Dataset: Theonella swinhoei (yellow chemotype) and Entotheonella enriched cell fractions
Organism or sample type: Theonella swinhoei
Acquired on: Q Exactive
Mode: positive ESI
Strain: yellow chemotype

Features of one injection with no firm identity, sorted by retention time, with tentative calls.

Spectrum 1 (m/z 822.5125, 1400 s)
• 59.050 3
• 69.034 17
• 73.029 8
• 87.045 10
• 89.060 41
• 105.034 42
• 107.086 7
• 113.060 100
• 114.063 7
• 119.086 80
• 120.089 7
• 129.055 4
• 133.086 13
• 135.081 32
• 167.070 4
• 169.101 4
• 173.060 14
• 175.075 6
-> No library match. No formula scored well. Low-mass fragments fit 89.060 C4H9O2+, 87.045 C4H7O2+, 73.029 C3H5O2+. Possible markers: 89.060 (polyethylene glycol unit).

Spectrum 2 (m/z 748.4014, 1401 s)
• 59.050 9 C3H7O+
• 69.034 13 C4H5O+
• 73.029 8 C3H5O2+
• 87.045 12 C4H7O2+
• 89.060 51 C4H9O2+
• 95.050 3
• 105.034 48 C7H5O+
• 106.037 4
• 113.060 100 C6H9O2+
• 114.063 6
• 133.086 16
• 149.060 4
• 167.070 4
• 169.101 5 C13H13+
• 173.060 18
• 175.076 7 C11H11O2+
• 227.200 28 C14H27O2+
• 228.204 6
-> Best ion formula, uncertain: C36H62NO15+. (p = 0.56)

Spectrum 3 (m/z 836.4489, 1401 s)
• 69.034 14 C4H5O+
• 73.029 8 C3H5O2+
• 87.045 10 C4H7O2+
• 89.060 43 C4H9O2+
• 95.050 3
• 105.034 41 C7H5O+
• 106.037 3
• 113.060 100 C6H9O2+
• 114.063 7
• 119.086 9 C9H11+
• 133.086 14
• 135.081 5 C9H11O+
• 149.060 4
• 167.070 4 C9H11O3+
• 169.101 4
• 173.060 15
• 175.076 6 C11H11O2+
• 227.200 5 C14H27O2+
-> Best ion formula, uncertain: C43H66NO15+. (p = 0.56)

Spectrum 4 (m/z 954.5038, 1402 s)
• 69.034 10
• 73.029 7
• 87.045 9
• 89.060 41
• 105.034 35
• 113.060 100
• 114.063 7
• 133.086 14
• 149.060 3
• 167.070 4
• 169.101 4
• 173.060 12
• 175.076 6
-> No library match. No formula scored well. Low-mass fragments fit 89.060 C4H9O2+, 87.045 C4H7O2+, 73.029 C3H5O2+. Possible markers: 89.060 (polyethylene glycol unit).

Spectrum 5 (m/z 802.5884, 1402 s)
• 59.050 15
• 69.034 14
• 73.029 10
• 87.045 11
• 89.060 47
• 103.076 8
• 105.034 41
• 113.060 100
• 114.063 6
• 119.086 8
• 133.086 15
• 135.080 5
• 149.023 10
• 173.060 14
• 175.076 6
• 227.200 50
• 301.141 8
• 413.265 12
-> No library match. No formula scored well. Low-mass fragments fit 89.060 C4H9O2+, 87.045 C4H7O2+, 73.029 C3H5O2+, 59.050 C3H7O+. Possible markers: 89.060 (polyethylene glycol unit).

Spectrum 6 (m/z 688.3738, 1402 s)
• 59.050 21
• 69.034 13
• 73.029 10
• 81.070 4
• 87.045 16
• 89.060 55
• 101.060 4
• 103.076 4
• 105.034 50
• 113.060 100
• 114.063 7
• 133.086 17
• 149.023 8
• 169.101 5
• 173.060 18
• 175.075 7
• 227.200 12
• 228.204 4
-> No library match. Ranked ion formulas (unconfirmed): C30H58NO16+, score 0.37. Low-mass fragments fit 89.060 C4H9O2+, 87.045 C4H7O2+, 73.029 C3H5O2+, 59.050 C3H7O+. Possible markers: 89.060 (polyethylene glycol unit).

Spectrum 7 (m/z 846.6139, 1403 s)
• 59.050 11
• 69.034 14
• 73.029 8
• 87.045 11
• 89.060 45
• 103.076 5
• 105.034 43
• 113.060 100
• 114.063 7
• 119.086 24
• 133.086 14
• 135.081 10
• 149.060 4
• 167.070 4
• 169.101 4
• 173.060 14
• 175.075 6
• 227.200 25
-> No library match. No formula scored well. Low-mass fragments fit 89.060 C4H9O2+, 87.045 C4H7O2+, 73.029 C3H5O2+, 59.050 C3H7O+. Possible markers: 89.060 (polyethylene glycol unit).

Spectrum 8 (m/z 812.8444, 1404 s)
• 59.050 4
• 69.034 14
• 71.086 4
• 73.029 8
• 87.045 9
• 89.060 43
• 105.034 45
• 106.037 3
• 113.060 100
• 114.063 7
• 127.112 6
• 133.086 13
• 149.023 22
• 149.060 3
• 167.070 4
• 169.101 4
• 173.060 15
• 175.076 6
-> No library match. No formula scored well. Low-mass fragments fit 89.060 C4H9O2+, 87.045 C4H7O2+, 73.029 C3H5O2+. Possible markers: 89.060 (polyethylene glycol unit).

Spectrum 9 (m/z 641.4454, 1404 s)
• 59.050 25 C3H7O+
• 69.034 12 C4H5O+
• 73.029 14 C3H5O2+
• 81.070 7 C6H9+
• 87.045 21 C4H7O2+
• 89.060 84 C4H9O2+
• 95.086 7 C7H11+
• 101.060 9 C5H9O2+
• 103.076 6 C5H11O2+
• 105.034 55 C7H5O+
• 113.060 100 C6H9O2+
• 114.063 7
• 133.086 26
• 171.138 22 C10H19O2+
• 173.060 18
• 175.075 8 C11H11O2+
• 227.200 94 C14H27O2+
• 228.204 15
-> Best ion formula, uncertain: C32H65O12+. (p = 0.51).
Structure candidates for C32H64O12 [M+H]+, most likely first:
- CCCCCCCCCCCC(=O)OCCOCCOCCOCCOCCOCCOCCOCCOCCOCCO (0.21)
- other (0.79)

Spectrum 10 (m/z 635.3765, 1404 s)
• 57.071 12 C4H9+
• 59.050 33 C3H7O+
• 69.034 12 C4H5O+
• 71.086 13 C5H11+
• 73.029 14 C3H5O2+
• 85.102 11 C6H13+
• 87.045 21 C4H7O2+
• 89.060 90 C4H9O2+
• 105.034 51 C7H5O+
• 113.060 100 C6H9O2+
• 125.000 47 C4H6KO2+
• 133.086 25
• 149.023 15
• 169.026 12 C6H10KO3+
• 173.060 17
• 175.076 8 C11H11O2+
• 244.263 18
• 633.417 20
-> Ion C30H60KO11+, likely [M+K]+ of C30H60O11; structure open. This ion alone may not settle the call. (p = 0.74)

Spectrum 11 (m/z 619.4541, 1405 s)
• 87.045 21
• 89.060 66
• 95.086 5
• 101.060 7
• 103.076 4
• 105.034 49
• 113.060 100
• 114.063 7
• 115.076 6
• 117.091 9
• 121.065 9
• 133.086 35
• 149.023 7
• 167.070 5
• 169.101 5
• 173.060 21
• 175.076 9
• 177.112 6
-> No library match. No formula scored well. Low-mass fragments fit 89.060 C4H9O2+, 87.045 C4H7O2+. Possible markers: 89.060 (polyethylene glycol unit).

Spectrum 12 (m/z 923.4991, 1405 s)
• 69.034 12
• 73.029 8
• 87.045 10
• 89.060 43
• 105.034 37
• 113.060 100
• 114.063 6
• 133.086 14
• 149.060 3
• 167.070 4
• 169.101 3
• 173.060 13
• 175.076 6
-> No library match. No formula scored well. Low-mass fragments fit 89.060 C4H9O2+, 87.045 C4H7O2+, 73.029 C3H5O2+. Possible markers: 89.060 (polyethylene glycol unit).

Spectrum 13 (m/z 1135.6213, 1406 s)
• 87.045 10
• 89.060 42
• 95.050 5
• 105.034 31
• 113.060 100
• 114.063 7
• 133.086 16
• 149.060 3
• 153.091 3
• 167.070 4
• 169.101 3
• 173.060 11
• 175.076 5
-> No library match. No formula scored well. Low-mass fragments fit 89.060 C4H9O2+, 87.045 C4H7O2+. Possible markers: 89.060 (polyethylene glycol unit).

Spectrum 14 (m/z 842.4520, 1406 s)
• 69.034 12 C4H5O+
• 73.029 8 C3H5O2+
• 87.045 10 C4H7O2+
• 89.060 42 C4H9O2+
• 95.050 3
• 105.034 41 C7H5O+
• 106.037 3
• 113.060 100 C6H9O2+
• 114.063 7
• 133.086 14
• 149.060 3
• 167.070 4
• 169.101 5 C13H13+
• 173.060 14
• 175.076 6 C11H11O2+
-> Ion C42H68NO16+, likely [M+NH4]+ of C42H64O16; structure open. (p = 0.84)

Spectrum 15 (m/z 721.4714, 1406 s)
• 59.050 11 C3H7O+
• 69.034 12 C4H5O+
• 73.029 9 C3H5O2+
• 87.045 13 C4H7O2+
• 89.060 51 C4H9O2+
• 105.034 48 C7H5O+
• 113.060 100 C6H9O2+
• 114.063 7
• 119.086 5 C9H11+
• 125.000 9
• 133.086 16
• 135.081 4
• 167.070 4
• 169.101 5
• 173.060 16
• 175.075 7
• 227.200 4
• 721.470 8 C35H70NaO13+ precursor
-> [M+Na]+ of C35H70O13; a weak lead is CCCCCCCCCCCC(=O)OCCOCCOCCOCCOCCOCCOCCOCCOCCOCCOCCOC or something close to it. This ion alone may not settle the call. (p = 0.58)

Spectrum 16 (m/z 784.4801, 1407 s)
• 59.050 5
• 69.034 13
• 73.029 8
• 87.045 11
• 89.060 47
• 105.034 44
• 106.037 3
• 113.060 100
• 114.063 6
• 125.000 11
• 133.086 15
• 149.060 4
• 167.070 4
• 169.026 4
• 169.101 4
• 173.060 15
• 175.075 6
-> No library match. No formula scored well. Low-mass fragments fit 89.060 C4H9O2+, 87.045 C4H7O2+, 73.029 C3H5O2+, 59.050 C3H7O+. Possible markers: 89.060 (polyethylene glycol unit).

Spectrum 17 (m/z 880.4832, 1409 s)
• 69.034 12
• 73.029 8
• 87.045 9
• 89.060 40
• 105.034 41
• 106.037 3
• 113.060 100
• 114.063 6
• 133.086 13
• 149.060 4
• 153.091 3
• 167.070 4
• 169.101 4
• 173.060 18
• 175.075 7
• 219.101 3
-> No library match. No formula scored well. Low-mass fragments fit 89.060 C4H9O2+, 87.045 C4H7O2+, 73.029 C3H5O2+. Possible markers: 89.060 (polyethylene glycol unit).

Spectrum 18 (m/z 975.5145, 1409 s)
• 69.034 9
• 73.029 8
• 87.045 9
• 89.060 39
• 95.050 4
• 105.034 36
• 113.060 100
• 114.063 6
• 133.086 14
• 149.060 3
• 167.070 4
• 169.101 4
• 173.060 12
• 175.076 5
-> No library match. No formula scored well. Low-mass fragments fit 89.060 C4H9O2+, 87.045 C4H7O2+, 73.029 C3H5O2+. Possible markers: 89.060 (polyethylene glycol unit).

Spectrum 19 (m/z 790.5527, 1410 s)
• 59.050 13 C3H7O+
• 69.034 13 C4H5O+
• 73.029 8 C3H5O2+
• 87.045 11 C4H7O2+
• 89.060 46 C4H9O2+
• 95.050 3
• 105.034 45 C7H5O+
• 106.037 3
• 113.060 100 C6H9O2+
• 114.063 6
• 133.086 15
• 149.060 4
• 167.070 4 C9H11O3+
• 169.101 4 C13H13+
• 173.060 16
• 175.076 6 C11H11O2+
• 227.200 22 C14H27O2+
• 228.204 5
-> Best ion formula, uncertain: C38H80NO15+. (p = 0.68).
Structure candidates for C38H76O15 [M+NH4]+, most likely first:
- CCCCCCCCCCCC(=O)OCCOCCOCCOCCOCCOCCOCCOCCOCCOCCOCCOCCOCCO (0.49)
- other (0.51)

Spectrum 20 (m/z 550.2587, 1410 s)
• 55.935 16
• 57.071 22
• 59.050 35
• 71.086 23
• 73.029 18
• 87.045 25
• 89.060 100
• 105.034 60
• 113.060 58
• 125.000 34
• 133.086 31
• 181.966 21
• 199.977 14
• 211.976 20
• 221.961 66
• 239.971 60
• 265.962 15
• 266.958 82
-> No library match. No formula scored well. Low-mass fragments fit 89.060 C4H9O2+, 87.045 C4H7O2+, 73.029 C3H5O2+, 71.086 C5H11+, 59.050 C3H7O+, 57.071 C4H9+. Possible markers: 89.060 (polyethylene glycol unit).

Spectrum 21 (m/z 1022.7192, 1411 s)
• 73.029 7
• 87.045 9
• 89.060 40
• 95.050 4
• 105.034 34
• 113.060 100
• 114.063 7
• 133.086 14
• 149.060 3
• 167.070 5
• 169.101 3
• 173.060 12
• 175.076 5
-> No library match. No formula scored well. Low-mass fragments fit 89.060 C4H9O2+, 87.045 C4H7O2+, 73.029 C3H5O2+. Possible markers: 89.060 (polyethylene glycol unit).

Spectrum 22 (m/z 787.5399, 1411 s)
• 59.050 11 C3H7O+
• 69.034 14 C4H5O+
• 73.029 10 C3H5O2+
• 87.045 11 C4H7O2+
• 89.060 47 C4H9O2+
• 103.076 5 C5H11O2+
• 105.034 45 C7H5O+
• 106.037 3
• 113.060 100 C6H9O2+
• 114.063 7
• 133.086 14
• 149.060 3
• 167.070 4
• 169.101 4 C13H13+
• 173.060 15
• 175.075 6 C11H11O2+
• 227.200 26 C14H27O2+
• 228.204 4
-> Best ion formula, uncertain: C39H79O15+. This ion alone may not settle the call. (p = 0.73)

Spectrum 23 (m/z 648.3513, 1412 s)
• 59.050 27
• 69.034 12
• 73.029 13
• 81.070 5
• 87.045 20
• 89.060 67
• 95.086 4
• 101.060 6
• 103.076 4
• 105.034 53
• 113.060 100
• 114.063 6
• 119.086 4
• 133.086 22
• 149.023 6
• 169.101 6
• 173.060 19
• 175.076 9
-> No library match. Ranked ion formulas (unconfirmed): C38H50NO8+, score 0.15. Low-mass fragments fit 89.060 C4H9O2+, 87.045 C4H7O2+, 81.070 C6H9+, 73.029 C3H5O2+, 59.050 C3H7O+. Possible markers: 89.060 (polyethylene glycol unit).

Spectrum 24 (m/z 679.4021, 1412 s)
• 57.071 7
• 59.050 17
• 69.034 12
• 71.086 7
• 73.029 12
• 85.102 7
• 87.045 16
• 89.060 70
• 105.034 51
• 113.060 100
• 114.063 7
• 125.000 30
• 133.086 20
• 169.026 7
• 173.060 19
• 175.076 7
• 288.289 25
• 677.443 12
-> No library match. No formula scored well. Low-mass fragments fit 89.060 C4H9O2+, 87.045 C4H7O2+, 85.102 C6H13+, 73.029 C3H5O2+, 71.086 C5H11+, 59.050 C3H7O+, 57.071 C4H9+. Possible markers: 89.060 (polyethylene glycol unit).

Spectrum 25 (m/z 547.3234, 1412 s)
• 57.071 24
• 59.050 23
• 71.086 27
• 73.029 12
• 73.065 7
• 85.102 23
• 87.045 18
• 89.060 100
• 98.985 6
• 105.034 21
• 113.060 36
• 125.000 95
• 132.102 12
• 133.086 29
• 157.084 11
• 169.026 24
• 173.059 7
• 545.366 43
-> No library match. No formula scored well. Low-mass fragments fit 89.060 C4H9O2+, 87.045 C4H7O2+, 85.102 C6H13+, 73.029 C3H5O2+, 71.086 C5H11+, 59.050 C3H7O+, 57.071 C4H9+. Possible markers: 89.060 (polyethylene glycol unit).
